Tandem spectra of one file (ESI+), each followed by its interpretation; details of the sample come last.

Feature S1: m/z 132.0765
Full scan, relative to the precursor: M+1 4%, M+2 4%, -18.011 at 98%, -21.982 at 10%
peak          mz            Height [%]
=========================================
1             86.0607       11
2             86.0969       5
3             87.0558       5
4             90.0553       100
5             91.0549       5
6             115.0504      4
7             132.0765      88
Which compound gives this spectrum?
Likely Creatine, CN(CC(=O)O)C(=N)N (C4H9N3O2, [M+H]+). tR 8.7 min. Energy setting: 35.
Structure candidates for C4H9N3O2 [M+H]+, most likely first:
- Creatine, CN(CC(=O)O)C(=N)N (89%)
- something else (11%)
Fragment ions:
- 132.0765 C4H10N3O2+ precursor
- 115.0504 C4H7N2O2+
- 90.0553 C3H8NO2+
- 87.0558 C3H7N2O+

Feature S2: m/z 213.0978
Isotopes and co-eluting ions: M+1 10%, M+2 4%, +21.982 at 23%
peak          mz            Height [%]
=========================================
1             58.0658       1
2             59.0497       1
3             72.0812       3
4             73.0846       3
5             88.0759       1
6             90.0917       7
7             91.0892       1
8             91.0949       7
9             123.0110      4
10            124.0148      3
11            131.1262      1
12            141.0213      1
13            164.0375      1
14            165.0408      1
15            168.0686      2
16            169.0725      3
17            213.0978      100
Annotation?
Composition C7H18NO4S+; not identified further. The selected precursor is its M+1 isotope peak. tR 8.8 min. Energy setting: 35.

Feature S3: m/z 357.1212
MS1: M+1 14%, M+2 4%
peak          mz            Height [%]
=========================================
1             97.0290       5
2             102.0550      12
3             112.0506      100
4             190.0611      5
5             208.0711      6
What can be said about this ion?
Tentatively C[S+](CCC(N)C(=O)O)CC1=CC(O)C(n2ccc(N)nc2=O)O1 (C14H21N4O5S, [M]+). Likely class: Carboxylic acids and derivatives. tR 8.8 min. Energy setting: 35.
Structure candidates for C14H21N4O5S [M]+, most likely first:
- C[S+](CCC(N)C(=O)O)CC1=CC(O)C(n2ccc(N)nc2=O)O1 (70%)
- something else (30%)
Fragment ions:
- 208.0711 C9H10N3O3+
- 190.0611 C9H8N3O2+
- 112.0506 C4H6N3O+
- 102.0550 C4H8NO2+
- 97.0290 C5H5O2+

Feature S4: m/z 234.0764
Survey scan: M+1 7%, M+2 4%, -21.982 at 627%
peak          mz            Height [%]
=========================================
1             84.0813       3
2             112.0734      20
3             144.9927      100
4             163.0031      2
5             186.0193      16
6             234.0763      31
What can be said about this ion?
Tentatively C[N+](C)(CCO)CCCS(=O)(=O)[O-] (C7H17NO4S, [M+Na]+). tR 8.9 min. Energy setting: 35.
Structure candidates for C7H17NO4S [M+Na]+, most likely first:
- C[N+](C)(CCO)CCCS(=O)(=O)[O-] (53%)
- something else (47%)
Fragment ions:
- 234.0763 C7H17NNaO4S+ precursor
- 144.9927 C3H6NaO3S+
- 112.0734 C4H11NNaO+

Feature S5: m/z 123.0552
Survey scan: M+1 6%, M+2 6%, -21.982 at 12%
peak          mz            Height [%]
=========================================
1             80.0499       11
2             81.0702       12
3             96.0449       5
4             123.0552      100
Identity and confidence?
Likely formula C6H6N2O ([M+H]+, ion C6H7N2O+). tR 9.0 min. Energy setting: 35.
Structure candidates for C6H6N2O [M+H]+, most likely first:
- Nicotinamide, NC(=O)c1cccnc1 (44%)
- Isonicotinamide, NC(=O)c1ccncc1 (23%)
- 4H-pyrrolo[1,2-e][1,2,5]oxadiazine, C1=NOc2cccn2C1 (3%)
- something else (30%)
Fragment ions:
- 123.0552 C6H7N2O+ precursor
- 96.0449 C5H6NO+
- 80.0499 C5H6N+

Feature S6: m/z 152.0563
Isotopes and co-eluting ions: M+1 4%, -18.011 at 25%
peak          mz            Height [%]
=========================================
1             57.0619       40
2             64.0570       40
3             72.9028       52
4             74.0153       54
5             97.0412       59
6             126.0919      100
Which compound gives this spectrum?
Composition C5H6N5O+; not identified further. This scan alone may not settle the call. Much of the strong signal is not assigned to this ion. tR 9.1 min. Energy setting: 35.

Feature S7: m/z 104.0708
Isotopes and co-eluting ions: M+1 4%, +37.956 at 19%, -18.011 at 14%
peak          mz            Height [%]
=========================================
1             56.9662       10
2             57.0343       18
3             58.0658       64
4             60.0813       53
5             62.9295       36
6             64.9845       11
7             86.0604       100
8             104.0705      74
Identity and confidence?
[M+H]+ of C4H9NO2; probably 3-aminoisobutanoic acid, CC(CN)C(=O)O or a near isomer. tR 9.3 min. Energy setting: 35.
Structure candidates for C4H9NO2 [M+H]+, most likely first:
- 3-aminoisobutanoic acid, CC(CN)C(=O)O (46%)
- something else (54%)
Fragment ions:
- 104.0705 C4H10NO2+ precursor
- 86.0604 C4H8NO+
- 60.0813 C3H10N+
- 58.0658 C3H8N+
- 57.0343 C3H5O+

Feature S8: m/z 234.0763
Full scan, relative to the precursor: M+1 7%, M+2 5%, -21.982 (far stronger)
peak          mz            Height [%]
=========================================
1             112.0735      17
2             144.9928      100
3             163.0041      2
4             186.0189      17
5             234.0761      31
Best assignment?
Tentatively C[N+](C)(CCO)CCCS(=O)(=O)[O-] (C7H17NO4S, [M+Na]+). tR 9.3 min. Energy setting: 35.
Structure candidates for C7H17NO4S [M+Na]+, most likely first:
- C[N+](C)(CCO)CCCS(=O)(=O)[O-] (53%)
- something else (47%)
Fragment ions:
- 234.0761 C7H17NNaO4S+ precursor
- 144.9928 C3H6NaO3S+
- 112.0735 C4H11NNaO+

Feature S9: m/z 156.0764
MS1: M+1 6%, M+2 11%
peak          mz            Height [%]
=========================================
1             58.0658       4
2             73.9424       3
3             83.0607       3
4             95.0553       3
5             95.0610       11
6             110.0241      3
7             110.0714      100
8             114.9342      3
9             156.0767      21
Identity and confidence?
Likely histidine, NC(Cc1c[nH]cn1)C(=O)O (C6H9N3O2, [M+H]+). Likely class: Carboxylic acids and derivatives. tR 9.4 min. Energy setting: 35.
Structure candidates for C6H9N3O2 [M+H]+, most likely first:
- histidine, NC(Cc1c[nH]cn1)C(=O)O (89%)
- something else (11%)
Fragment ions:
- 156.0767 C6H10N3O2+ precursor
- 110.0714 C5H8N3+ histidine immonium
- 95.0610 C5H7N2+

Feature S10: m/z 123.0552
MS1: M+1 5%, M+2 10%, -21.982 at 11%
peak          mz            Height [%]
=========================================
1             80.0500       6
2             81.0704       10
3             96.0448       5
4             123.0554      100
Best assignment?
Likely formula C6H6N2O ([M+H]+, ion C6H7N2O+). tR 9.4 min. Energy setting: 35.
Structure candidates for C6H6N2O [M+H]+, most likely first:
- Nicotinamide, NC(=O)c1cccnc1 (44%)
- Isonicotinamide, NC(=O)c1ccncc1 (25%)
- 3H-[1,2,4]oxadiazolo[4,3-a]pyridine, C1=CC2=NOCN2C=C1 (3%)
- something else (28%)
Fragment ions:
- 123.0554 C6H7N2O+ precursor
- 96.0448 C5H6NO+
- 80.0500 C5H6N+

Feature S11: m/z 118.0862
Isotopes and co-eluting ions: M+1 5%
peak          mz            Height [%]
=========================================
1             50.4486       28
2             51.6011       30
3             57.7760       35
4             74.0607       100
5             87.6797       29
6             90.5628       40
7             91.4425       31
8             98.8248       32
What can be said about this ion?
Composition C5H12NO2+; not identified further. This scan alone may not settle the call. Much of the strong signal is not assigned to this ion. tR 9.5 min. Energy setting: 35.

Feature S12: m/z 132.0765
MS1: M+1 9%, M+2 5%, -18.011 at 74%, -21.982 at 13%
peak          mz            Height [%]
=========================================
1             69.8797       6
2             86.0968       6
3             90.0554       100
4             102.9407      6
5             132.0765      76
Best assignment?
Likely formula C4H9N3O2 ([M+H]+, ion C4H10N3O2+). Likely class: Carboxylic acids and derivatives. tR 9.6 min. Energy setting: 35.
Structure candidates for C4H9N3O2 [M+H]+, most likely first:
- Creatine, CN(CC(=O)O)C(=N)N (32%)
- 2-carbamimidamidopropanoic acid, CC(NC(=N)N)C(=O)O (7%)
- something else (61%)
Fragment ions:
- 132.0765 C4H10N3O2+ precursor
- 90.0554 C3H8NO2+

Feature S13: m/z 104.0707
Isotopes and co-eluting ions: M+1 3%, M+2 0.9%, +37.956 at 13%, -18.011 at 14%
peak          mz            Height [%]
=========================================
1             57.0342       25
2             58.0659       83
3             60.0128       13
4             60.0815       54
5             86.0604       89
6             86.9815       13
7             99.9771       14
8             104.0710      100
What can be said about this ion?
[M+H]+ of C4H9NO2; probably 3-aminoisobutanoic acid, CC(CN)C(=O)O or a near isomer. tR 9.7 min. Energy setting: 35.
Structure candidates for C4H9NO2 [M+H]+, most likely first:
- 3-aminoisobutanoic acid, CC(CN)C(=O)O (46%)
- something else (54%)
Fragment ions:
- 104.0710 C4H10NO2+ precursor
- 86.0604 C4H8NO+
- 60.0815 C3H10N+
- 58.0659 C3H8N+
- 57.0342 C3H5O+

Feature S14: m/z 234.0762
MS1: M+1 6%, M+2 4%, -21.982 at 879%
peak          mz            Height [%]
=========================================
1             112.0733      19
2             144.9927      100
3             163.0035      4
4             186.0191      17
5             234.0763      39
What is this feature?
Tentatively C[N+](C)(CCO)CCCS(=O)(=O)[O-] (C7H17NO4S, [M+Na]+). tR 9.7 min. Energy setting: 35.
Structure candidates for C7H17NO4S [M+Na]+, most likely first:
- C[N+](C)(CCO)CCCS(=O)(=O)[O-] (53%)
- something else (47%)
Fragment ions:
- 234.0763 C7H17NNaO4S+ precursor
- 144.9927 C3H6NaO3S+
- 112.0733 C4H11NNaO+

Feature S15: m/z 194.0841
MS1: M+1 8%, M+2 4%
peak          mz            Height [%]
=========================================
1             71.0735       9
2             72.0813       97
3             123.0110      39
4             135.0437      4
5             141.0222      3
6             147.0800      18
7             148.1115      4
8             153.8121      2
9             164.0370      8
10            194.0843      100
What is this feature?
Tentative composition C7H16NO3S+. tR 9.8 min. Energy setting: 35.
Fragment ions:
- 194.0843 C7H16NO3S+ precursor
- 164.0370 C5H10NO3S+
- 123.0110 C3H7O3S+
- 72.0813 C4H10N+

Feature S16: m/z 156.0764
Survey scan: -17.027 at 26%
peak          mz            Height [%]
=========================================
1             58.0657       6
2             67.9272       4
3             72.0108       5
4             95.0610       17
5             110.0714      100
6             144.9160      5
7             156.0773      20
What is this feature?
[M+H]+ of C6H9N3O2; probably histidine, NC(Cc1c[nH]cn1)C(=O)O or a near isomer. Likely class: Carboxylic acids and derivatives. tR 9.8 min. Energy setting: 35.
Structure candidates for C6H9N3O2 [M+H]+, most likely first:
- histidine, NC(Cc1c[nH]cn1)C(=O)O (45%)
- something else (55%)
Fragment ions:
- 156.0773 C6H10N3O2+ precursor
- 110.0714 C5H8N3+
- 95.0610 C5H7N2+
- 58.0657 C3H8N+

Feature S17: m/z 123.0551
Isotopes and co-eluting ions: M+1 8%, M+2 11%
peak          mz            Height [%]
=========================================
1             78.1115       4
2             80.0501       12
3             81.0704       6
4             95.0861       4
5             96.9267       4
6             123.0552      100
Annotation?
Tentative composition C6H7N2O+. tR 9.9 min. Energy setting: 35.

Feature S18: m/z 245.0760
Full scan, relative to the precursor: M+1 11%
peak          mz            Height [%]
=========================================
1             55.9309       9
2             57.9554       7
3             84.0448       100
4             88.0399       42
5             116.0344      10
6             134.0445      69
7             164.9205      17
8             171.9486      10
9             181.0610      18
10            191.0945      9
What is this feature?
Tentatively PyroGlu-Asp, O=C(O)CC(NC(=O)C1CCC(=O)N1)C(=O)O or a related isomer (C9H12N2O6, [M+H]+). tR 10.0 min. Energy setting: 35.
Structure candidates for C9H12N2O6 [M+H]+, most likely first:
- PyroGlu-Asp, O=C(O)CC(NC(=O)C1CCC(=O)N1)C(=O)O (37%)
- something else (63%)
Fragment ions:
- 181.0610 C8H9N2O3+
- 134.0445 C4H8NO4+
- 116.0344 C4H6NO3+
- 88.0399 C3H6NO2+
- 84.0448 C4H6NO+

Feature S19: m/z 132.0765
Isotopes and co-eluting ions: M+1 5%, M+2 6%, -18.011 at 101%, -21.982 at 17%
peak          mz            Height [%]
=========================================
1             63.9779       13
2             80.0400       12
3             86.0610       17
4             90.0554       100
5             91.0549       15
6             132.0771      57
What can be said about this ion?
Likely formula C4H9N3O2 ([M+H]+, ion C4H10N3O2+). tR 10.0 min. Energy setting: 35.
Structure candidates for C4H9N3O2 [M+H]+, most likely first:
- Creatine, CN(CC(=O)O)C(=N)N (44%)
- something else (56%)
Fragment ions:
- 132.0771 C4H10N3O2+ precursor
- 90.0554 C3H8NO2+

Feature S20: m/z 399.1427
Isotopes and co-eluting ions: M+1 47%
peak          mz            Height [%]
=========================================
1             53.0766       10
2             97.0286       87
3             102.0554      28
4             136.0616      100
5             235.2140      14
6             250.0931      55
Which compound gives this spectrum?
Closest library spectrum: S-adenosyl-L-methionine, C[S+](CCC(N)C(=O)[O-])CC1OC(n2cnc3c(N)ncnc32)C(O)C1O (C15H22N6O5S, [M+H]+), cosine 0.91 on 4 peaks; too weak to name it. By mass alone: 102.0554 C4H8NO2+, 97.0286 C5H5O2+. tR 10.1 min. Energy setting: 35.

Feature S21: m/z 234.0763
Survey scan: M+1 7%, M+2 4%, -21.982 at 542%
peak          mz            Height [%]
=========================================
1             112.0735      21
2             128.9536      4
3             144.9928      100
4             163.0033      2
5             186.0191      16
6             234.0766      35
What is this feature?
Tentatively C[N+](C)(CCO)CCCS(=O)(=O)[O-] (C7H17NO4S, [M+Na]+). tR 10.1 min. Energy setting: 35.
Structure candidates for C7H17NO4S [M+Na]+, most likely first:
- C[N+](C)(CCO)CCCS(=O)(=O)[O-] (53%)
- something else (47%)
Fragment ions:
- 234.0766 C7H17NNaO4S+ precursor
- 144.9928 C3H6NaO3S+
- 112.0735 C4H11NNaO+

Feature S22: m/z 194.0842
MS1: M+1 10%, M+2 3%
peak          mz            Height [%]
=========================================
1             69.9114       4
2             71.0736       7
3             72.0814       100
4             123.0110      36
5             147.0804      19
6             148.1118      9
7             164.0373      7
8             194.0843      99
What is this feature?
Tentative composition C7H16NO3S+. tR 10.2 min. Energy setting: 35.
Fragment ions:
- 194.0843 C7H16NO3S+ precursor
- 164.0373 C5H10NO3S+
- 123.0110 C3H7O3S+
- 72.0814 C4H10N+

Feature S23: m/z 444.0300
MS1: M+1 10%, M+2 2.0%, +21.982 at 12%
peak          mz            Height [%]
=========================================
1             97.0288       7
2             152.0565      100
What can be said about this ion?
Likely Guanosine diphosphate, Nc1nc(=O)c2ncn(C3OC(COP(=O)(O)OP(=O)(O)O)C(O)C3O)c2[nH]1 (C10H15N5O11P2, [M+H]+). tR 10.3 min. Energy setting: 35.
Structure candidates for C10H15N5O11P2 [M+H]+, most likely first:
- Guanosine diphosphate, Nc1nc(=O)c2ncn(C3OC(COP(=O)(O)OP(=O)(O)O)C(O)C3O)c2[nH]1 (74%)
- something else (26%)
Fragment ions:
- 152.0565 C5H6N5O+ protonated guanine
- 97.0288 C5H5O2+

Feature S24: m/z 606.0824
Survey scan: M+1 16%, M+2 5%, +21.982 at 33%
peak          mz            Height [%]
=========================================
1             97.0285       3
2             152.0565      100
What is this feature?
Likely formula C16H25N5O16P2 ([M+H]+, ion C16H26N5O16P2+). Likely class: Purine nucleotides. tR 10.3 min. Energy setting: 35.
Structure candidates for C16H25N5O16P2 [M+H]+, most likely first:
- Guanosine diphosphate mannose, Nc1nc2c(ncn2C2OC(COP(=O)(O)OP(=O)(O)OC3OC(CO)C(O)C(O)C3O)C(O)C2O)c(=O)[nH]1 (30%)
- Nc1nc2c(ncn2C2OC(COP(=O)(OC(CO)C(O)C(O)C(O)C=O)OP(=O)(O)O)C(O)C2O)c(=O)[nH]1 (3%)
- something else (67%)
Fragment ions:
- 152.0565 C5H6N5O+

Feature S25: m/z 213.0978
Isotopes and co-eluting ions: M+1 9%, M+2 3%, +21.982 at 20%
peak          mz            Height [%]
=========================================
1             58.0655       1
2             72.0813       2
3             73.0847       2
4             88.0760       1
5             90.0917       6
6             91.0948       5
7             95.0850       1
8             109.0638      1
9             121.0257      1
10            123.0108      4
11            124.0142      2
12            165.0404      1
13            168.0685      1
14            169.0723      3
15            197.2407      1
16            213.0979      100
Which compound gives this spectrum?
Composition C7H18NO4S+; not identified further. The selected precursor is its M+1 isotope peak. tR 10.3 min. Energy setting: 35.

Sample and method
Organism: Mus musculus
Mass spectrometer: Thermo Q Exactive Orbitrap
Method: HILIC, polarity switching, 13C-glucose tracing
Material: placenta
Genotype: Akita (diabetic dam)
Sample: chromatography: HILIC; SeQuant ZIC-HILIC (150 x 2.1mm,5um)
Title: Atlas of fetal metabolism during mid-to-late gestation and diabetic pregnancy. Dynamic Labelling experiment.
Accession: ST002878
